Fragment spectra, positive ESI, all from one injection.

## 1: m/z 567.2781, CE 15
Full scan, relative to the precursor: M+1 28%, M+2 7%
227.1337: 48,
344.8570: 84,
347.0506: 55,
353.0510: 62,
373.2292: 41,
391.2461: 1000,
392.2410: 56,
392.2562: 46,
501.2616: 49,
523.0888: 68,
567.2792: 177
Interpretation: Likely formula C27H44O11 ([M+Na]+, ion C27H44NaO11+). A better scan would help confirm this. Eluted at 5.4 min.

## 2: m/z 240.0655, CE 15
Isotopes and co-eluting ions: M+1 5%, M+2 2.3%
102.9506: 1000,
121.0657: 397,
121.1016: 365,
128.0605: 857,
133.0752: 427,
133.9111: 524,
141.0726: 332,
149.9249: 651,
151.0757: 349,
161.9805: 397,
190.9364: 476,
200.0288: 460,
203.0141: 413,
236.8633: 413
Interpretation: Fragments with one fitting formula: 121.0657 C8H9O+. Eluted at 5.4 min.

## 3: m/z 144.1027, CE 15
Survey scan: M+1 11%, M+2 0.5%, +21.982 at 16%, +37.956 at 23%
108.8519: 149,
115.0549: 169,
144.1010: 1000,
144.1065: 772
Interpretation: Tentative composition C7H14NO2+. A better scan would help confirm this. Eluted at 5.4 min.

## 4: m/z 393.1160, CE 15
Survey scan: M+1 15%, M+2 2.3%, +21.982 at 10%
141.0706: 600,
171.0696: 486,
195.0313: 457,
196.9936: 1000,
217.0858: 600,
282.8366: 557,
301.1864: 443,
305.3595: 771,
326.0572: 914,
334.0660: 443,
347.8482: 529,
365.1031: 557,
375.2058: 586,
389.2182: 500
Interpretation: Mass differences fit C6H8O6 to 217.0858. Fragments with one fitting formula: 141.0706 C11H9+. Eluted at 5.5 min.

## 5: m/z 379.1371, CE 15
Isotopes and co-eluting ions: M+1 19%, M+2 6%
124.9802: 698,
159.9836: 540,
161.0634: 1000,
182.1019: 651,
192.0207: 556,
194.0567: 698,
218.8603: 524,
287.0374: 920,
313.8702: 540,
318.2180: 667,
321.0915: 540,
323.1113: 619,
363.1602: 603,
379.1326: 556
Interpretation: Not annotated. Eluted at 5.5 min.

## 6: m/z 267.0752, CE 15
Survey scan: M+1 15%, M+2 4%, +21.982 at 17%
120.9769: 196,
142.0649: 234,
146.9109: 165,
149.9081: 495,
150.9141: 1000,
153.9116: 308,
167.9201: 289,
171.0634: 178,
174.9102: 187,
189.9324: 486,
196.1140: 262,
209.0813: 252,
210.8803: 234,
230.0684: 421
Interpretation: Tentative composition C13H12N2NaO3+. A better scan would help confirm this. Much of the strong signal is not assigned to this ion. Eluted at 5.5 min.

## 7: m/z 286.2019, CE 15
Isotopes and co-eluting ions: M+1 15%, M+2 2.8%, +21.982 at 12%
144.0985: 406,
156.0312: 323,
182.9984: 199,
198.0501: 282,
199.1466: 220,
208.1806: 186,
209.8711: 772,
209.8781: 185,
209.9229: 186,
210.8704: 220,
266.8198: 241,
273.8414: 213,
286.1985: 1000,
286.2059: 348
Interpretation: Ion formula C15H28NO4+; adduct and structure open. A better scan would help confirm this. Much of the strong signal is not assigned to this ion. Eluted at 5.6 min.

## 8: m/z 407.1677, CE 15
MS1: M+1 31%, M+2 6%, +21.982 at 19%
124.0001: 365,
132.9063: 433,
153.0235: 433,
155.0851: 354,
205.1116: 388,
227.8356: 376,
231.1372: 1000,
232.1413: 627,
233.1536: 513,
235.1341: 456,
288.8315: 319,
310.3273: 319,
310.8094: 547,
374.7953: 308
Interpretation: Mass differences fit C6H8O6 to 231.1372. Eluted at 5.6 min.

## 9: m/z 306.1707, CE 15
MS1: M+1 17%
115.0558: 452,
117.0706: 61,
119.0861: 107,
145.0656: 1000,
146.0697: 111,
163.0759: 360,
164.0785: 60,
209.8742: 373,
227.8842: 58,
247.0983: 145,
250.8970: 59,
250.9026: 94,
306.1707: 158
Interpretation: Tentative composition C17H24NO4+. A better scan would help confirm this. Eluted at 5.6 min.

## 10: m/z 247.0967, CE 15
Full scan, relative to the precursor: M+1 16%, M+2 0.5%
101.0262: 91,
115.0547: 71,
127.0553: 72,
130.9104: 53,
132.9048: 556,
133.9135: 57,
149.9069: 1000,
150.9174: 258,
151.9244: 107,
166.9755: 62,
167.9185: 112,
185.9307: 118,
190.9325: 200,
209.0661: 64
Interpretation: Tentative composition C14H15O4+. A better scan would help confirm this. Much of the strong signal is not assigned to this ion. Eluted at 5.6 min.

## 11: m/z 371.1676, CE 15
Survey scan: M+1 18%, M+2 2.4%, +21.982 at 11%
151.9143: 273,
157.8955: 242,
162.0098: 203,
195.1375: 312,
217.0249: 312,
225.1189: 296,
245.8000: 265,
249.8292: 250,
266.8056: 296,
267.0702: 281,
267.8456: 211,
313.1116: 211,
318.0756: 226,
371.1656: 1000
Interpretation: Ion formula C16H28NaO8+; adduct and structure open. A better scan would help confirm this. Much of the strong signal is not assigned to this ion. Eluted at 5.6 min.

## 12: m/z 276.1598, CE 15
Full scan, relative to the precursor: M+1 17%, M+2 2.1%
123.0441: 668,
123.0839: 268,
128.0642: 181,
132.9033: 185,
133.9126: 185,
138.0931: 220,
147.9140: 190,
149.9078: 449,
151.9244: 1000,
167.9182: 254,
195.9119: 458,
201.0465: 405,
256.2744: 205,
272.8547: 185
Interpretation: Ion formula C16H22NO3+; adduct and structure open. A better scan would help confirm this. Much of the strong signal is not assigned to this ion. Eluted at 5.7 min.

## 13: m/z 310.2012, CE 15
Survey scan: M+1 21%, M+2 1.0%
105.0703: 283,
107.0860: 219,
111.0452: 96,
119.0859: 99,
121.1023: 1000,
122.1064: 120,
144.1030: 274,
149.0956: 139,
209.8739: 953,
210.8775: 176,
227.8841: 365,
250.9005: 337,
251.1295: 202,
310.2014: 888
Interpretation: Tentatively the lipid CAR 10:3 (C17H27NO4, [M+H]+). Eluted at 5.7 min.

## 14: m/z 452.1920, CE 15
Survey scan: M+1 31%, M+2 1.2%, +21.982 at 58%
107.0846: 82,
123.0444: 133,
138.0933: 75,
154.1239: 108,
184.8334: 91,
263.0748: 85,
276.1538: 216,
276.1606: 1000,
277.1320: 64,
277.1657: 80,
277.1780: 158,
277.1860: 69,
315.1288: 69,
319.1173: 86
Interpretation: Likely formula C22H29NO9 ([M+H]+, ion C22H30NO9+). A better scan would help confirm this. Eluted at 5.7 min.

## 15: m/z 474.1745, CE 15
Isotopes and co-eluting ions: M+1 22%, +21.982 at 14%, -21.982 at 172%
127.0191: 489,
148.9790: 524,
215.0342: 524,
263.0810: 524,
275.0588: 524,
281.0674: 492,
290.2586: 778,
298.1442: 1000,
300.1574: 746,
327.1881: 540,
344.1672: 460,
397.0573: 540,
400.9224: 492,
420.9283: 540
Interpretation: Tentative composition C22H29NNaO9+. Another ion of the same compound would help confirm this. Eluted at 5.7 min.

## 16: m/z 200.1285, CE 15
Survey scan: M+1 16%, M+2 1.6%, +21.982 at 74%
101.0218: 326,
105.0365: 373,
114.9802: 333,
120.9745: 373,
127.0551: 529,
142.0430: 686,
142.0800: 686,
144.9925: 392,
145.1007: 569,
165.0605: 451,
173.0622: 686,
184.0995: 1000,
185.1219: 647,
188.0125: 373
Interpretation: Tentative composition C10H18NO3+. A better scan would help confirm this. Much of the strong signal is not assigned to this ion. Eluted at 5.8 min.

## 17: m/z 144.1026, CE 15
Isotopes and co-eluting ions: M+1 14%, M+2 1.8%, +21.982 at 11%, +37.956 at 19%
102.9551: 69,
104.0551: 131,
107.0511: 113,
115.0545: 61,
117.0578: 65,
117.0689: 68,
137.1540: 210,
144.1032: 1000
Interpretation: Ion formula C7H14NO2+; adduct and structure open. A better scan would help confirm this. Eluted at 5.8 min.

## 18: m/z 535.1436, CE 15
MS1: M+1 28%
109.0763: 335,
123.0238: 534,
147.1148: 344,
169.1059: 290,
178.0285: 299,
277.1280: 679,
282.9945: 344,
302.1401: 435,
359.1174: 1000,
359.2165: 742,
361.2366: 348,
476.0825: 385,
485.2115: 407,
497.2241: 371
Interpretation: Tentative composition C25H27O13+. A better scan would help confirm this. Much of the strong signal is not assigned to this ion. Eluted at 5.8 min.

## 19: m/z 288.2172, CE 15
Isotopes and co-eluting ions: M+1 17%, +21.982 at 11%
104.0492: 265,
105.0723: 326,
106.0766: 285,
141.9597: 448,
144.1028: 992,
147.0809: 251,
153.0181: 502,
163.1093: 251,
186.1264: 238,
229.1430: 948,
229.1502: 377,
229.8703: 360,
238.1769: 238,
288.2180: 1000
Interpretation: Main product ions: 229.1430 C12H21O4+, 186.1264 C13H16N+, 147.0809 C10H11O+, 144.1028 C7H14NO2+, 104.0492 C7H6N+. Tentative composition C15H30NO4+. Eluted at 5.9 min.

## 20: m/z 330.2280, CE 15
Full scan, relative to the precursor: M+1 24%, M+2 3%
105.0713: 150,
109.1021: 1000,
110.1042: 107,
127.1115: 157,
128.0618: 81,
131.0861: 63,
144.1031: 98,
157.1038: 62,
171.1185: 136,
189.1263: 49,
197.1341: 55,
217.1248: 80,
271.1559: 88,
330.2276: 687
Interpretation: Ion formula C17H32NO5+; adduct and structure open. A better scan would help confirm this. Eluted at 5.9 min.

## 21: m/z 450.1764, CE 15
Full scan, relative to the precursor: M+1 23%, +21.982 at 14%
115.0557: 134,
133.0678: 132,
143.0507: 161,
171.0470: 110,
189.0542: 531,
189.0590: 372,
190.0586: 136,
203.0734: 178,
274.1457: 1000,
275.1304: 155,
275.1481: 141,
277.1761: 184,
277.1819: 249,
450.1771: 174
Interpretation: Ion formula C22H28NO9+; adduct and structure open. A better scan would help confirm this. Eluted at 6.0 min.

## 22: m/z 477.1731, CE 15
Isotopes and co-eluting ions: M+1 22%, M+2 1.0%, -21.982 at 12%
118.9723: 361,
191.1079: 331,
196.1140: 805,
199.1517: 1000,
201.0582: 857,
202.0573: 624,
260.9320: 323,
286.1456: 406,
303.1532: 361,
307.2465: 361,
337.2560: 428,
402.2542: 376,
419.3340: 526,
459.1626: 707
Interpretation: Tentative composition C22H30NaO10+. A better scan would help confirm this. Much of the strong signal is not assigned to this ion. Eluted at 6.1 min.

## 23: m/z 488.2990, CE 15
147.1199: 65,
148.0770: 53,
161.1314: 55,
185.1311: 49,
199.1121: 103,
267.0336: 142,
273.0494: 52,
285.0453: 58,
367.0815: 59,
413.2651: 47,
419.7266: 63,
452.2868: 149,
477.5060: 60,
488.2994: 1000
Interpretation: Mass differences fit C2H5NO2 to 413.2651. The spectrum may be mixed. Eluted at 6.1 min.

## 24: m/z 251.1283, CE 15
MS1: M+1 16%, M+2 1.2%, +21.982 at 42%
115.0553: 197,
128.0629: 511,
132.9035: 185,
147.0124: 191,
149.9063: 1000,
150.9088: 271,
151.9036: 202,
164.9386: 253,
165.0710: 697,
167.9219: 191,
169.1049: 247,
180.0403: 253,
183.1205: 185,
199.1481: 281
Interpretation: Tentative composition C14H19O4+. Much of the strong signal is not assigned to this ion. Eluted at 6.1 min.

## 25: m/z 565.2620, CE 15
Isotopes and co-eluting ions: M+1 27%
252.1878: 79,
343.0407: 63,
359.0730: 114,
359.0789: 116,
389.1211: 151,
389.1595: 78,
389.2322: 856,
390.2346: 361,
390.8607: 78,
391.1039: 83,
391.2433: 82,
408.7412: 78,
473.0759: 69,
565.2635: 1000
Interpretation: Tentative composition C27H42NaO11+. Eluted at 6.2 min.

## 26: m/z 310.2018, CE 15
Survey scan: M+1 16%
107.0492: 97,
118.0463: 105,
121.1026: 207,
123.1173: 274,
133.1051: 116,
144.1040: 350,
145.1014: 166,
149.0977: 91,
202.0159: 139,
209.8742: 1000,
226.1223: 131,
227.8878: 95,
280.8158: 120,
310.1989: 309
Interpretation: Tentative composition C17H28NO4+. A better scan would help confirm this. Much of the strong signal is not assigned to this ion. Eluted at 6.2 min.

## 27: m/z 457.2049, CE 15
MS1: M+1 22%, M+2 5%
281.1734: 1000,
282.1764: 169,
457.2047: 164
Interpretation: Reads as metal adduct ion. Eluted at 6.2 min.

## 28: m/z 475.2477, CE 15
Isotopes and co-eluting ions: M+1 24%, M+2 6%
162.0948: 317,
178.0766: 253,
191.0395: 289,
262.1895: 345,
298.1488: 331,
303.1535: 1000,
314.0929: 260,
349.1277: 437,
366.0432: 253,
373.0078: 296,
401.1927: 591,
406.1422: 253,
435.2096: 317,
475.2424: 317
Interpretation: Likely formula C22H38N2O7S ([M+H]+, ion C22H39N2O7S+). A better scan would help confirm this. Eluted at 6.3 min.
Candidates for C22H38N2O7S [M+H]+, with the chance of each: CCCCCC=CC(CC(=O)OC(CC(=O)[O-])C[N+](C)(C)C)SCC(NC(C)=O)C(=O)O (in silico) 0.12; not listed 0.88

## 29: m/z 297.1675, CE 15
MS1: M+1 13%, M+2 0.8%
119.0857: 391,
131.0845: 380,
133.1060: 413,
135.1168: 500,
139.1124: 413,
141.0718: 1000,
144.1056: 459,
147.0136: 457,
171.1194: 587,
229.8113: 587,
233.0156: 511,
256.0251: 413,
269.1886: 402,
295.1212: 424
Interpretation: Mass differences fit C6H10O5 to 135.1168. Fragments with one fitting formula: 135.1168 C10H15+, 119.0857 C9H11+. Eluted at 6.3 min.

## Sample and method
MS platform: Waters SYNAPT G2-S
